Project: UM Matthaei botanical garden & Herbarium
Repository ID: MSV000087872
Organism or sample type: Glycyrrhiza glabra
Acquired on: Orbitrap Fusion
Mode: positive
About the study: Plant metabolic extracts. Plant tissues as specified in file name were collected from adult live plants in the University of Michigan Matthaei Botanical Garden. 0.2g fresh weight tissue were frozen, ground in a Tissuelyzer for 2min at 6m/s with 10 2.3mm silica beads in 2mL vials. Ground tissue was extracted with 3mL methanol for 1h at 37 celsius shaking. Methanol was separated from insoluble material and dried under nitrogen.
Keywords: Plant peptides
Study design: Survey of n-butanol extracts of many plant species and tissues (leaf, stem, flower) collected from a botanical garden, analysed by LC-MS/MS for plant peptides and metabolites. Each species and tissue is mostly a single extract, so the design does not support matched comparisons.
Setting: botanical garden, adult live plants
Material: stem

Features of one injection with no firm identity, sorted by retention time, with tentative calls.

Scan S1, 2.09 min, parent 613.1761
- [121.029,1000] <C7H5O2+>
- [163.039,316] <C9H7O3+>
- [285.040,217] <C15H9O6+>
- [303.050,164] <C15H11O7+>
- [321.061,150] <C15H13O8+>
- [325.071,212] <C18H13O6+>
- [327.051,296] <C17H11O7+>
- [337.073,173] <C19H13O6+>
- [339.072,446] <C15H15O9+>
- [345.060,207] <C17H13O8+>
- [355.080,187] <C19H15O7+>
- [363.070,276] <C17H15O9+>
- [379.081,361]
- [391.080,153]
- [393.085,264]
- [405.081,170] <C19H17O10+>
- [409.091,307]
- [423.093,259] <C19H19O11+>
- [427.099,221]
- [433.094,171] <C24H17O8+>
- [439.104,193]
- [441.103,224] <C19H21O12+>
- [445.094,165]
- [457.114,411]
- [463.104,191] <C25H19O9+>
- [475.120,204]
- [481.112,190] <C25H21O10+>
- [511.123,195] <C26H23O11+>
Call: Tentatively O=C(CC(=O)c1c(O)c(C2OC(CO)C(O)C(O)C2O)c(O)c(C2OC(CO)C(O)C(O)C2O)c1O)c1ccc(O)cc1 or a related isomer (C27H32O16, [M+H]+). (p = 0.52).
Ranked candidates for C27H32O16 [M+H]+: O=C(CC(=O)c1c(O)c(C2OC(CO)C(O)C(O)C2O)c(O)c(C2OC(CO)C(O)C(O)C2O)c1O)c1ccc(O)cc1: 24%; O=C1CC(O)(c2ccc(O)cc2)Oc2c1c(O)c(C1OC(CO)C(O)C(O)C1O)c(O)c2C1OC(CO)C(O)C(O)C1O: 14%; something else: 62%

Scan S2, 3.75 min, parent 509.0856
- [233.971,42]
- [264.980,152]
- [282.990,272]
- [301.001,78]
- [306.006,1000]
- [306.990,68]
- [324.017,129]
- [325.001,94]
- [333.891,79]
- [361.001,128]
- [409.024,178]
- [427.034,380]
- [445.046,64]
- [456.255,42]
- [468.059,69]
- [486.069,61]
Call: Precursor loses C8H13NO5 to 306.006. Formula candidates: C21H21N2O11S+ (85% of fragment height). Top candidate: [M+H]+ of C21H20N2O11S. Under C21H21N2O11S+: peaks explained: 468.059 C19H18NO11S+, 427.034 C17H15O11S+, 409.024 C17H13O10S+, 361.001 C16H9O8S+, 325.001 C13H9O8S+, 324.017 C13H10NO7S+, 306.990 C13H7O7S+, 306.006 C13H8NO6S+, 301.001 C11H9O8S+, 282.990 C11H7O7S+, 233.971 C6H4NO7S+.

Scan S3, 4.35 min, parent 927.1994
- [329.010,82]
- [347.021,95]
- [371.021,69]
- [407.024,46]
- [447.077,65]
- [472.043,100]
- [473.053,1000]
- [491.063,52]
- [567.074,412] <C25H20NaO14+>
- [729.122,126]
- [891.177,59]
Call: Ion formula probably C37H44NaO26+. This ion alone may not settle the call. (p = 0.72)
